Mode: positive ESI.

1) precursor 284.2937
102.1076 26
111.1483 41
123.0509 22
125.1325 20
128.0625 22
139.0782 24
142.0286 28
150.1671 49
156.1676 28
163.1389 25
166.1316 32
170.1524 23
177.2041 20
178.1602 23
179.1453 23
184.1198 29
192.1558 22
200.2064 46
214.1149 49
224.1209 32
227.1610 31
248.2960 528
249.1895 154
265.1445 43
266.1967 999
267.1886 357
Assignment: Tentative composition C18H38NO+. It comes off at 78.7 min.

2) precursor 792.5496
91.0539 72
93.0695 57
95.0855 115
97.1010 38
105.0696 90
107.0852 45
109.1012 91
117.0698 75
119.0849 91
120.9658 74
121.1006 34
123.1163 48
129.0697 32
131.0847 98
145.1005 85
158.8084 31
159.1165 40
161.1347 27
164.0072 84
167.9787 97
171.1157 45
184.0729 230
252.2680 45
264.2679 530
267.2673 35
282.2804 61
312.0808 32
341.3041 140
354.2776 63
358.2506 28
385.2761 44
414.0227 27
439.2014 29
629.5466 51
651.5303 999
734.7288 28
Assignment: Ion formula C45H79NO8P+; adduct and structure open. It comes off at 78.7 min.
Peaks: 91.0539: C7H7+; 93.0695: C7H9+; 95.0855: C7H11+; 105.0696: C8H9+; 107.0852: C8H11+; 109.1012: C8H13+; 117.0698: C9H9+; 119.0849: C9H11+; 123.1163: C9H15+; 131.0847: C10H11+; 145.1005: C11H13+; 171.1157: C13H15+; 184.0729: C5H15NO4P+; 252.2680: C17H34N+; 264.2679: C18H34N+; 341.3041: C21H41O3+; 354.2776: C24H36NO+; 629.5466: C41H73O4+

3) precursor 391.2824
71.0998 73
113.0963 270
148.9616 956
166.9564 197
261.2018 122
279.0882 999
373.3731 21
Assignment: Tentative composition C24H39O4+. A better scan would help confirm this. Much of the strong signal is not assigned to this ion. It comes off at 78.9 min.

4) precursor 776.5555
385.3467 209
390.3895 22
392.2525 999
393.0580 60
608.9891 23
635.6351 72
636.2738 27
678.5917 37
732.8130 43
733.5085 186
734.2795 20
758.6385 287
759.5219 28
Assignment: Tentative composition C45H79NO7P+. A better scan would help confirm this. It comes off at 78.9 min.

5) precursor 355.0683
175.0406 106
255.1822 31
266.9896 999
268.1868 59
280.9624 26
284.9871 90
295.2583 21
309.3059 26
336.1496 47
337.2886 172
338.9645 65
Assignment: Likely siloxane background ion. A better scan would help confirm this. It comes off at 79.0 min.

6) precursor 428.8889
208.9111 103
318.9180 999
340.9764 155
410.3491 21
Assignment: Ion formula C9H16Cl6O4P+; adduct and structure open. A better scan would help confirm this. Much of the strong signal is not assigned to this ion. It comes off at 79.0 min.

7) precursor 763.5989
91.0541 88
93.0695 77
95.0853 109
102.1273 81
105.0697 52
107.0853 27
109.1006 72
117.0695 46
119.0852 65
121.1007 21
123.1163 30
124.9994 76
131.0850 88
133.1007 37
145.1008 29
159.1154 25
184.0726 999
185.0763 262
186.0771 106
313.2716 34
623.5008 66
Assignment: By mass alone: 131.0850 C10H11+, 119.0852 C9H11+, 109.1006 C8H13+, 105.0697 C8H9+, 102.1273 C6H16N+, 95.0853 C7H11+, 93.0695 C7H9+, 91.0541 C7H7+. It comes off at 79.1 min.

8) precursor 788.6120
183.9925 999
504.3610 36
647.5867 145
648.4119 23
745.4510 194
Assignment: Tentative composition C44H87NO8P+. A better scan would help confirm this. It comes off at 79.2 min.
Peaks: 183.9925: C7H5O4P+•

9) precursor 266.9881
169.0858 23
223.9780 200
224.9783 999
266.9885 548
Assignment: Likely inorganic or metal-containing ion. It comes off at 79.2 min.

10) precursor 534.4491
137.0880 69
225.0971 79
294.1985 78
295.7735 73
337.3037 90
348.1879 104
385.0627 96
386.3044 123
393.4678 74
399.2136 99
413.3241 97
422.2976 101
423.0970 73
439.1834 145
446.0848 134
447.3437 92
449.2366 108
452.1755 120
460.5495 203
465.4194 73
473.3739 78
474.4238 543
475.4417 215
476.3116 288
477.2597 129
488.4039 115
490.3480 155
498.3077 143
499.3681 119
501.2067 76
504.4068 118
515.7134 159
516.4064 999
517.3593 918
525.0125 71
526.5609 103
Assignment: Tentative composition C33H60NO4+. A better scan would help confirm this. Much of the strong signal is not assigned to this ion. It comes off at 79.4 min.

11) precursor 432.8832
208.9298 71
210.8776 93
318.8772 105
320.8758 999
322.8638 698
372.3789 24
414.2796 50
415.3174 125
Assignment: Likely inorganic or metal-containing ion. A better scan would help confirm this. It comes off at 79.4 min.

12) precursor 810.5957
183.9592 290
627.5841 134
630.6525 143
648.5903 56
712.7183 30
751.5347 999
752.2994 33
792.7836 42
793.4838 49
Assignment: Tentative composition C46H85NO8P+. It comes off at 79.5 min.

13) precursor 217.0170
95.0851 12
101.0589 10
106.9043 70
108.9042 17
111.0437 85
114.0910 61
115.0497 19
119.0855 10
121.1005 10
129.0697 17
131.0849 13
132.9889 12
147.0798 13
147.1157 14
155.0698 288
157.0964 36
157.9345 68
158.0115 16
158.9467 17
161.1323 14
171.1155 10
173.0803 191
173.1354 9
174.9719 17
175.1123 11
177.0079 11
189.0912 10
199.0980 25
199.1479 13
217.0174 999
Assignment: By mass alone: 111.0437 C6H7O2+. It comes off at 79.5 min.

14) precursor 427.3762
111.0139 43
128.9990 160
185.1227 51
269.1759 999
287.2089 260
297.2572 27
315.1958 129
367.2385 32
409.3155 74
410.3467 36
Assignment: Ion formula C26H51O4+; adduct and structure open. A better scan would help confirm this. Much of the strong signal is not assigned to this ion. It comes off at 79.6 min.

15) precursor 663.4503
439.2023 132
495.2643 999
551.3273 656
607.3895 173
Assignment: [M+H]+ of C42H63O4P, probably Tris(2,4-di-tert-butylphenyl)phosphate, CC(C)(C)c1ccc(OP(=O)(Oc2ccc(C(C)(C)C)cc2C(C)(C)C)Oc2ccc(C(C)(C)C)cc2C(C)(C)C)c(C(C)(C)C)c1. It comes off at 79.6 min.
Peaks: 439.2023: C26H32O4P+; 495.2643: C30H40O4P+; 551.3273: C34H48O4P+; 607.3895: C38H56O4P+
Candidates for C42H63O4P [M+H]+, with the chance of each: Tris(2,4-di-tert-butylphenyl)phosphate, CC(C)(C)c1ccc(OP(=O)(Oc2ccc(C(C)(C)C)cc2C(C)(C)C)Oc2ccc(C(C)(C)C)cc2C(C)(C)C)c(C(C)(C)C)c1, p=80%; tris(3,5-ditert-butylphenyl) phosphate, CC(C)(C)c1cc(OP(=O)(Oc2cc(C(C)(C)C)cc(C(C)(C)C)c2)Oc2cc(C(C)(C)C)cc(C(C)(C)C)c2)cc(C(C)(C)C)c1, p=4%; not listed, p=16%

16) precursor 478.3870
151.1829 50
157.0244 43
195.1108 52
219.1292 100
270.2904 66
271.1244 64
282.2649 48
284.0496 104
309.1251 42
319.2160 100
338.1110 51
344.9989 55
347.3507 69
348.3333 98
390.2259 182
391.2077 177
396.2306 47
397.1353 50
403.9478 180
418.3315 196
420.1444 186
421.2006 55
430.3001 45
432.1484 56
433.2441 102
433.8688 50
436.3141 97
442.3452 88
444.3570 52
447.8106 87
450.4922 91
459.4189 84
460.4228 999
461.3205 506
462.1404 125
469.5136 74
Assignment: Tentative composition C29H52NO4+. Much of the strong signal is not assigned to this ion. It comes off at 79.6 min.

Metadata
Source: Mus musculus
Mass spectrometer: LTQ Orbitrap Velos
Preparation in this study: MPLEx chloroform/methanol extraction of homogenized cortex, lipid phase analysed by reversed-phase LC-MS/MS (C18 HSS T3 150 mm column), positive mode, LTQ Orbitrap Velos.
Sample metadata: extract: MPLEx chloroform/methanol, lipid phase; treatment: mock (PBS); strain: C57BL/6J; material: brain cortex; time: 2 days; method: LC-MS/MS lipidomics, positive mode, C18 150 mm
Title: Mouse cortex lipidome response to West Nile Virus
Keywords: omics, lipidomics, WNV
Repository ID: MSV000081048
